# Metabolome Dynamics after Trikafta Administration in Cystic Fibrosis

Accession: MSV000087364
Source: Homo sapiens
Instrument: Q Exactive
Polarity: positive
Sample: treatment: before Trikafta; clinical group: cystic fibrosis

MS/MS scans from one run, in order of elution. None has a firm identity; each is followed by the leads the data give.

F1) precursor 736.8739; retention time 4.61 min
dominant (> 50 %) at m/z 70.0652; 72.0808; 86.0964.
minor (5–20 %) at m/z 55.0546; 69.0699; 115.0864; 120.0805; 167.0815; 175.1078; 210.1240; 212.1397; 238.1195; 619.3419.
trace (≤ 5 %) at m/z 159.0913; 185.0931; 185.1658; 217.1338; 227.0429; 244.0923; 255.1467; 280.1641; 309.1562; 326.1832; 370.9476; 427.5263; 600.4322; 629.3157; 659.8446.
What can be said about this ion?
By mass alone: 167.0815 C8H11N2O2+, 120.0805 C8H10N+, 115.0864 C5H11N2O+, 86.0964 C5H12N+, 72.0808 C4H10N+, 70.0652 C4H8N+, 69.0699 C5H9+, 55.0546 C4H7+. No confident formula. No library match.

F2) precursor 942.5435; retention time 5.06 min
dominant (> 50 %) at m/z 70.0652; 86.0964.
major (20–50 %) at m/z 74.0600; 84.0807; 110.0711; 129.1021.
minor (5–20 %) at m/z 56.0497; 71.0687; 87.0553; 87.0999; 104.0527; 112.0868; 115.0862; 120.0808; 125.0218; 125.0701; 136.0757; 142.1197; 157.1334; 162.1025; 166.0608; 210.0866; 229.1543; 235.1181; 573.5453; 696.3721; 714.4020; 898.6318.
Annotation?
By mass alone: 162.1025 C9H12N3+, 157.1334 C8H17N2O+, 136.0757 C8H10NO+, 120.0808 C8H10N+, 115.0862 C5H11N2O+, 112.0868 C5H10N3+, 110.0711 C5H8N3+, 87.0553 C3H7N2O+, 86.0964 C5H12N+, 84.0807 C5H10N+, 74.0600 C3H8NO+, 70.0652 C4H8N+, 56.0497 C3H6N+. No confident formula. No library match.

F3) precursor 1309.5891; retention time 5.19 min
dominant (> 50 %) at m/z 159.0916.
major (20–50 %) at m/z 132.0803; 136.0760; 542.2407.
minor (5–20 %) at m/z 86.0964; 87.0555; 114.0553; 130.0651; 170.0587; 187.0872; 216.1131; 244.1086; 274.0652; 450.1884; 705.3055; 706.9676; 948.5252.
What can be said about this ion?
By mass alone: 159.0916 C10H11N2+, 136.0760 C8H10NO+, 132.0803 C9H10N+, 130.0651 C9H8N+, 114.0553 C5H8NO2+, 87.0555 C3H7N2O+, 86.0964 C5H12N+. No confident formula. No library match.

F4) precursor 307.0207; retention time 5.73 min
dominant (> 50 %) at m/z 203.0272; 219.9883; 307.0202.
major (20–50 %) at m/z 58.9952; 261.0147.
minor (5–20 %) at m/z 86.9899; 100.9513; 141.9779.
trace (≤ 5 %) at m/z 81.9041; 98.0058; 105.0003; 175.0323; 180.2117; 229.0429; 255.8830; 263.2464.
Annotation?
Tentatively O=C(O)C1CSC(c2csc(-c3ccccc3O)n2)=N1 (C13H10N2O3S2, [M+H]+). Class: Carboxylic acids and derivatives. Estimated probability 0.52.
Chance of each structure for C13H10N2O3S2 [M+H]+: O=C(O)C1CSC(c2csc(-c3ccccc3O)n2)=N1, p=52%; C=COc1ccc2nc(C3=NC(C(=O)O)CS3)sc2c1, p=6%; O=C(O)C1CSC(C=Cc2nc3ccc(O)cc3s2)=N1, p=3%; none of these, p=39%
Fragment ions: m/z 307.0202 C13H11N2O3S2+ precursor; m/z 261.0147 C12H9N2OS2+ (loss of CH2O2); m/z 229.0429 C12H9N2OS+ (loss of CH2O2S); m/z 219.9883 C10H6NOS2+ (loss of C3H5NO2); m/z 203.0272 C10H7N2OS+; m/z 175.0323 C9H7N2S+; m/z 141.9779 C5H4NS2+; m/z 105.0003 C3H5O2S+; m/z 100.9513 C3HS2+; m/z 98.0058 C4H4NS+; m/z 86.9899 C3H3OS+; m/z 58.9952 C2H3S+

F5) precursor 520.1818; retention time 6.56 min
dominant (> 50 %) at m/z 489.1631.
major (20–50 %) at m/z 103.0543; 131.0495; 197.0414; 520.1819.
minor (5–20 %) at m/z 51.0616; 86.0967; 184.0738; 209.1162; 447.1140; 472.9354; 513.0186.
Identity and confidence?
By mass alone: 103.0543 C8H7+, 86.0967 C5H12N+. No confident formula. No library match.

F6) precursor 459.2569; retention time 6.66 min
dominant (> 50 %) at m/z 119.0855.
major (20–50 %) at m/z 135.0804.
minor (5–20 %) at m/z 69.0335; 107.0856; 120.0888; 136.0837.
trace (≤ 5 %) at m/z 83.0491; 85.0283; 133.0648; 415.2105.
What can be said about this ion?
By mass alone: 135.0804 C9H11O+, 119.0855 C9H11+, 107.0856 C8H11+, 69.0335 C4H5O+. No confident formula. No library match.
